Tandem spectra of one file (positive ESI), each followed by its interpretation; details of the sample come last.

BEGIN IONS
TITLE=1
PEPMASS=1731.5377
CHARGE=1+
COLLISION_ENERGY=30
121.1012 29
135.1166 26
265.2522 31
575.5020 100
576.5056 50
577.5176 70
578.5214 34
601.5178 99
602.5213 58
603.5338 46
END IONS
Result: Best ion formula, uncertain: C110H204NO12+. This ion alone may not settle the call. Some main peaks are unassigned, so the spectrum may be mixed. Retention time: 1221 s.

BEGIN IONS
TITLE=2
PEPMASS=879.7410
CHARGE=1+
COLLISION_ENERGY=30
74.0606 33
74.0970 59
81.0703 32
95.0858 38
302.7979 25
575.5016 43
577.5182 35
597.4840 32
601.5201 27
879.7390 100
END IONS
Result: Best ion formula, uncertain: C55H100NaO6+. Class: Glycerolipids. (p = 0.66). Retention time: 1222 s.
Assigned peaks: 879.7390: C55H100NaO6+ (precursor) | 601.5201: C39H69O4+ | 577.5182: C35H70NaO4+ | 575.5016: C35H68NaO4+ | 95.0858: C7H11+ | 81.0703: C6H9+

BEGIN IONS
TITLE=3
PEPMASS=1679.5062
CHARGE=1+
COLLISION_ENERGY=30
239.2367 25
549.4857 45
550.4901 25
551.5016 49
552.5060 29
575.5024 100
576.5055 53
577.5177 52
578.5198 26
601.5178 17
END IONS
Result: Best ion formula, uncertain: C106H200NO12+. This ion alone may not settle the call. Some main peaks are unassigned, so the spectrum may be mixed. Retention time: 1222 s.

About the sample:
Instrument: Thermo Q Exactive HF-X Orbitrap
Sample: run type: pooled QC; method: data-dependent MS2, positive mode; chromatography: Reversed phase; Thermo Accucore C30 (150 x 2.1mm,2.6um); material: Hep3B Cells
Data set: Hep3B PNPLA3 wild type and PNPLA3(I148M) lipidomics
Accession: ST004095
